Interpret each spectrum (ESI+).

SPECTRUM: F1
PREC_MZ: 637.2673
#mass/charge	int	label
559.233	100	C28H37N3O7S+•
637.269	44	C33H41N4O7S+ (precursor)
560.234	35	C32H36N2O5S+•
337.127	24	C17H21O7+
620.265	22	C33H40N4O6S+•
336.121	21
491.210	21	C27H31N4O3S+
619.252	21
635.421	20
617.408	19
532.243	19	C30H34N3O6+
588.236	17
478.239	16	C29H36NO3S+
490.243	16
Annotation: Ion formula probably C33H41N4O7S+. This scan alone may not settle the call. RT = 24.9 min

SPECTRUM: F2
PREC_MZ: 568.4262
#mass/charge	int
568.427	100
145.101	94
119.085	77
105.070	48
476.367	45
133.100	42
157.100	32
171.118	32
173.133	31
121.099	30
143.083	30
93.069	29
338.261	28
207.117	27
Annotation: Low-mass fragments fit 145.101 C11H13+, 119.085 C9H11+, 105.070 C8H9+, 93.069 C7H9+. RT = 24.7 min

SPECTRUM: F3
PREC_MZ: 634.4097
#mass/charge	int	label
336.123	100	C20H18NO4+
634.409	31	C39H56NO6+ (precursor)
559.237	30
616.403	29
337.125	19
200.070	17	C12H10NO2+
618.405	13
617.399	11
471.228	10
619.250	9
587.225	9
149.136	8
531.235	8
247.242	8	C18H31+
Annotation: Ion formula probably C39H56NO6+. This scan alone may not settle the call. RT = 24.9 min

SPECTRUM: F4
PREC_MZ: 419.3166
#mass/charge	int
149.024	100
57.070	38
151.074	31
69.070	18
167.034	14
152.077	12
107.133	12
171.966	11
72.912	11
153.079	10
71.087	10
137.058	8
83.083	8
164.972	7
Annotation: Low-mass fragments fit 69.070 C5H9+, 57.070 C4H9+. RT = 24.7 min

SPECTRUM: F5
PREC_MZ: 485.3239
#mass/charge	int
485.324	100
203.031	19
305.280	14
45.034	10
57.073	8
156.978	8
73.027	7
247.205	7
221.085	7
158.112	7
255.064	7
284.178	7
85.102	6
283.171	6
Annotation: Ion formula probably C28H46NaO5+. This ion alone may not settle the call. RT = 24.7 min

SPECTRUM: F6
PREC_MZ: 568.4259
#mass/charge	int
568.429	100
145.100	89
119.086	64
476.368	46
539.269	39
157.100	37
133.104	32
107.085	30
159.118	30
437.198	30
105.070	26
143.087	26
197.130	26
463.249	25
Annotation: Low-mass fragments fit 145.100 C11H13+, 119.086 C9H11+, 107.085 C8H11+, 105.070 C8H9+. RT = 24.7 min

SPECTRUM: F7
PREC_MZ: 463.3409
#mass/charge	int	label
181.051	100
139.039	51	C7H7O3+
153.055	43	C8H9O3+
99.044	35	C5H7O2+
83.085	29	C6H11+
97.102	29
265.147	23
111.115	21
463.342	21	C28H47O5+ (precursor)
57.069	19	C4H9+
125.059	18	C7H9O2+
391.292	15
435.346	14	C27H47O4+
81.070	14	C6H9+
Annotation: Ion formula C28H47O5+; adduct and structure open. RT = 24.7 min

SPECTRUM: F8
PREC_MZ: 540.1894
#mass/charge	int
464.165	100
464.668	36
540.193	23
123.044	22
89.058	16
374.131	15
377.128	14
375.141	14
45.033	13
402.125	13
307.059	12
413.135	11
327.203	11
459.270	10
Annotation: Low-mass fragments fit 123.044 C7H7O2+. RT = 24.8 min

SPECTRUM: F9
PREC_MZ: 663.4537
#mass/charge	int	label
439.204	100	C26H32O4P+
495.268	54
383.141	31	C22H24O4P+
551.324	26
496.261	25
607.390	16	C38H56O4P+
440.208	15
608.399	14	C38H57O4P+•
175.116	13
155.105	12
497.281	11	C30H42O4P+
89.059	10
57.069	10	C4H9+
93.069	9	C7H9+
Annotation: Ion formula probably C42H64O4P+. RT = 24.8 min.
Chance of each structure for C42H63O4P [M+H]+: Tris(2,4-di-tert-butylphenyl)phosphate, CC(C)(C)c1ccc(OP(=O)(Oc2ccc(C(C)(C)C)cc2C(C)(C)C)Oc2ccc(C(C)(C)C)cc2C(C)(C)C)c(C(C)(C)C)c1 16%; tris(2,6-ditert-butylphenyl) phosphate, CC(C)(C)c1cccc(C(C)(C)C)c1OP(=O)(Oc1c(C(C)(C)C)cccc1C(C)(C)C)Oc1c(C(C)(C)C)cccc1C(C)(C)C 5%; none of these 79%

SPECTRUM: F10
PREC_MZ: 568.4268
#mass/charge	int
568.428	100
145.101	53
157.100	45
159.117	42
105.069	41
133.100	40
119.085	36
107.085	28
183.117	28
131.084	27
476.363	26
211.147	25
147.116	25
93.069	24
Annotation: Low-mass fragments fit 159.117 C12H15+, 147.116 C11H15+, 145.101 C11H13+, 133.100 C10H13+, 119.085 C9H11+, 107.085 C8H11+, 93.069 C7H9+. RT = 24.7 min

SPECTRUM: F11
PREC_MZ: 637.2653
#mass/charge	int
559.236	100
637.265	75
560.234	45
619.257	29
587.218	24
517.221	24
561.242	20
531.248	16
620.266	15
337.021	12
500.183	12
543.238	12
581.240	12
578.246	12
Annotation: Ion formula probably C36H37N4O7+. This scan alone may not settle the call. RT = 24.8 min

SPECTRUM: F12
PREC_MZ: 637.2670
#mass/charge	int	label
559.233	100	C28H37N3O7S+•
637.267	86	C33H41N4O7S+ (precursor)
619.253	58
587.230	44	C32H35N4O5S+
560.239	34
635.407	23
500.209	19	C27H34NO6S+
621.271	18
531.237	16
435.214	15
561.247	15
562.247	15	C32H38N2O5S+•
499.215	14
588.235	14
Annotation: Ion formula probably C33H41N4O7S+. This scan alone may not settle the call. RT = 24.8 min

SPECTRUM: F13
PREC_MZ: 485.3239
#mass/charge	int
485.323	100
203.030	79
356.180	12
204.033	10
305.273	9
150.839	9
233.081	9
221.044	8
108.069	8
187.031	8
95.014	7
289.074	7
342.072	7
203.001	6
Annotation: Ion formula C28H46NaO5+; adduct and structure open. This ion alone may not settle the call. RT = 24.8 min

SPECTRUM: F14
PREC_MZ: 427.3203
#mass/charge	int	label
167.070	100	C9H11O3+
95.085	20	C7H11+
427.322	18	C28H43O3+ (precursor)
123.116	12	C9H15+
109.102	11
168.074	11
81.071	10
107.085	9	C8H11+
121.100	9	C9H13+
97.101	9	C7H13+
165.056	8
149.060	8	C9H9O2+
93.070	7	C7H9+
137.133	7	C10H17+
Annotation: Tentatively CC(C)=CCCC(C)=CCCC(C)=CCCC1(C)CCc2c(C)c(C)c(O)c(O)c2O1 or a related isomer (C28H42O3, [M+H]+). RT = 24.8 min

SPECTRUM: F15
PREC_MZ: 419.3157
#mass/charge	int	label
149.023	100	C8H5O3+
151.073	38
71.085	24	C5H11+
57.069	17	C4H9+
152.077	15
149.046	11
91.055	11
148.939	10
107.087	9
96.088	9
85.099	9
95.086	9	C7H11+
150.028	9
280.905	8
Annotation: Ion formula probably C26H43O4+. Class: Benzene and substituted derivatives. RT = 24.8 min.
Chance of each structure for C26H42O4 [M+H]+: Diisononyl phthalate, CC(C)CCCCCCOC(=O)c1ccccc1C(=O)OCCCCCCC(C)C 25%; none of these 75%

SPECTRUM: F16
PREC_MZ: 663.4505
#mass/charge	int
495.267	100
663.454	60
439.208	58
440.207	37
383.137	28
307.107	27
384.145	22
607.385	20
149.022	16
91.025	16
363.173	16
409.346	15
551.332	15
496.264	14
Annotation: C42H64O4P+; most likely C42H63O4P as [M+H]+. No structure assigned. RT = 24.9 min

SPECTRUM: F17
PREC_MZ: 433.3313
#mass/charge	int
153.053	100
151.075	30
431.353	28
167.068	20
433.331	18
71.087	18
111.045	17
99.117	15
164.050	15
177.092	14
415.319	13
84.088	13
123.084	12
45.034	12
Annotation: Ion formula C27H45O4+; adduct and structure open. This scan alone may not settle the call. RT = 24.8 min

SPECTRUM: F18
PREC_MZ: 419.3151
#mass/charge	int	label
149.023	100	C8H5O3+
71.086	28	C5H11+
57.070	15	C4H9+
121.043	9
121.031	8
151.076	8
127.149	8
242.086	8
81.072	7
95.085	7	C7H11+
72.089	7
143.088	6
205.015	6
311.032	6
Annotation: C26H43O4+; most likely C26H42O4 as [M+H]+. No structure assigned. Class: Benzene and substituted derivatives. RT = 24.7 min.
Chance of each structure for C26H42O4 [M+H]+: Diisononyl phthalate, CC(C)CCCCCCOC(=O)c1ccccc1C(=O)OCCCCCCC(C)C 25%; Octyl decyl phthalate, CCCCCCCCCCOC(=O)c1ccccc1C(=O)OCCCCCCCC 5%; Dinonyl phthalate, CCCCCCCCCOC(=O)c1ccccc1C(=O)OCCCCCCCCC 4%; none of these 66%

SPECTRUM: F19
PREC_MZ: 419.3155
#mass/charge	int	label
149.024	100	C8H5O3+
71.085	26	C5H11+
151.075	16	C9H11O2+
152.079	10
79.056	9
127.147	8
121.040	8
167.034	8	C8H7O4+
337.203	8
64.072	7
157.987	7
284.180	7
150.068	7
121.063	6
Annotation: Ion formula probably C26H43O4+. RT = 24.8 min.
Chance of each structure for C26H42O4 [M+H]+: Diisononyl phthalate, CC(C)CCCCCCOC(=O)c1ccccc1C(=O)OCCCCCCC(C)C 7%; bis(4,5,5-trimethylhexyl) benzene-1,2-dicarboxylate, CC(CCCOC(=O)c1ccccc1C(=O)OCCCC(C)C(C)(C)C)C(C)(C)C 3%; none of these 90%

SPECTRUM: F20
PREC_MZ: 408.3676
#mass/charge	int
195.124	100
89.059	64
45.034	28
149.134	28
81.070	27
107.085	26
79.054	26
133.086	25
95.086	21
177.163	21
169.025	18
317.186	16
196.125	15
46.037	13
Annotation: Ion formula probably C22H50NO5+. This scan alone may not settle the call. RT = 24.6 min

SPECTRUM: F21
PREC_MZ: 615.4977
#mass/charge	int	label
615.497	100	C39H67O5+ (precursor)
95.085	76	C7H11+
613.485	72
81.069	41	C6H9+
161.132	29	C12H17+
109.101	26	C8H13+
93.070	24	C7H9+
135.116	22	C10H15+
147.118	20
67.054	20	C5H7+
121.101	18	C9H13+
83.085	17	C6H11+
111.079	17	C7H11O+
79.053	17	C6H7+
Annotation: Ion formula probably C39H67O5+. RT = 24.7 min

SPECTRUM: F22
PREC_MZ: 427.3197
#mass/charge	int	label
167.069	100	C9H11O3+
427.317	13	C28H43O3+ (precursor)
109.102	12	C8H13+
165.055	12	C9H9O3+
83.085	10	C6H11+
81.070	9	C6H9+
69.071	9
95.085	8	C7H11+
168.072	8
121.101	7	C9H13+
207.100	6	C12H15O3+
137.133	5
189.090	5	C12H13O2+
123.115	5
Annotation: Tentatively CC(C)=CCCC(C)=CCCC(C)=CCCC1(C)CCc2c(C)c(C)c(O)c(O)c2O1 or a related isomer (C28H42O3, [M+H]+). RT = 24.8 min

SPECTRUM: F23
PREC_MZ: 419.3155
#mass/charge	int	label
149.024	100	C8H5O3+
151.075	70	C9H11O2+
150.025	41
57.070	28	C4H9+
127.150	15
121.027	15
71.084	15
95.087	13
79.056	12
166.990	11
121.040	11
86.105	10
105.070	10	C8H9+
198.124	10
Annotation: Ion formula probably C26H43O4+. RT = 24.8 min.
Chance of each structure for C26H42O4 [M+H]+: Diisononyl phthalate, CC(C)CCCCCCOC(=O)c1ccccc1C(=O)OCCCCCCC(C)C 14%; bis(4,6-dimethylheptyl) benzene-1,2-dicarboxylate, CC(C)CC(C)CCCOC(=O)c1ccccc1C(=O)OCCCC(C)CC(C)C 3%; none of these 83%

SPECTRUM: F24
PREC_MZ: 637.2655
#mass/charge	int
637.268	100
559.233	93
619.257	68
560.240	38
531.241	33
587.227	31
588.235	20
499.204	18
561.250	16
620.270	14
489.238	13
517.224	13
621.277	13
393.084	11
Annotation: Neutral losses: H2O to 619.257. Formula candidates: C35H42ClN2O7+, score 0.10. RT = 24.7 min

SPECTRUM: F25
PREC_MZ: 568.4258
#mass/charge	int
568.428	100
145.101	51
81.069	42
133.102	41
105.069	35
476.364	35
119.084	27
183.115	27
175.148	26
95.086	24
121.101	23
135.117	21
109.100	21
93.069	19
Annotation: Low-mass fragments fit 145.101 C11H13+, 121.101 C9H13+, 109.100 C8H13+, 105.069 C8H9+, 95.086 C7H11+, 93.069 C7H9+, 81.069 C6H9+. RT = 24.5 min

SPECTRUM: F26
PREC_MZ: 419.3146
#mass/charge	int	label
149.023	100	C8H5O3+
151.077	21
71.087	21
57.070	15	C4H9+
81.070	9	C6H9+
85.102	9	C6H13+
111.116	8	C8H15+
164.051	7
294.189	7
150.026	6
127.151	6
144.991	5
97.100	5
98.104	5
Annotation: C26H43O4+; most likely C26H42O4 as [M+H]+. No structure assigned. RT = 24.8 min.
Chance of each structure for C26H42O4 [M+H]+: Diisononyl phthalate, CC(C)CCCCCCOC(=O)c1ccccc1C(=O)OCCCCCCC(C)C 10%; Octyl decyl phthalate, CCCCCCCCCCOC(=O)c1ccccc1C(=O)OCCCCCCCC 7%; Dinonyl phthalate, CCCCCCCCCOC(=O)c1ccccc1C(=O)OCCCCCCCCC 3%; none of these 80%

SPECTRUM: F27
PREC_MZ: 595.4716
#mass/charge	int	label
595.472	100	C39H63O4+ (precursor)
105.070	40	C8H9+
133.100	27	C10H13+
95.086	25	C7H11+
91.055	22	C7H7+
145.101	21	C11H13+
93.070	14	C7H9+
81.071	14	C6H9+
187.150	14
185.132	12	C14H17+
123.116	12	C9H15+
149.133	12	C11H17+
227.176	11
107.088	11
Annotation: Ion formula C39H63O4+; adduct and structure open. This scan alone may not settle the call. RT = 24.5 min

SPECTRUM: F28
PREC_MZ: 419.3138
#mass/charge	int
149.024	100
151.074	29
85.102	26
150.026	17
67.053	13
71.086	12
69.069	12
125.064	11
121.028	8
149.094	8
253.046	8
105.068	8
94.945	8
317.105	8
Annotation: Ion formula C26H43O4+; adduct and structure open. RT = 24.7 min

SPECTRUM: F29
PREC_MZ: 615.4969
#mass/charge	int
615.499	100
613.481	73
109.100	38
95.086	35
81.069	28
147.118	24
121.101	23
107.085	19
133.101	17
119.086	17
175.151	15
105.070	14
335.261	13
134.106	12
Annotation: Ion formula C39H67O5+; adduct and structure open. RT = 24.7 min

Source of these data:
Species: Nepenthes x ventrata
MS platform: Bruker Daltonics maXis series
Preparation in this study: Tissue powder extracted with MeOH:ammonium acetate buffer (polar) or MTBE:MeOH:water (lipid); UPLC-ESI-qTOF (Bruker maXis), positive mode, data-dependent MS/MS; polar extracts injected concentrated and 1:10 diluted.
Sample: treatment: fed Drosophila melanogaster; extract: polar (methanol buffer); material: leaf blade; method: concentrated injection, positive mode; time: 72 h
Dataset: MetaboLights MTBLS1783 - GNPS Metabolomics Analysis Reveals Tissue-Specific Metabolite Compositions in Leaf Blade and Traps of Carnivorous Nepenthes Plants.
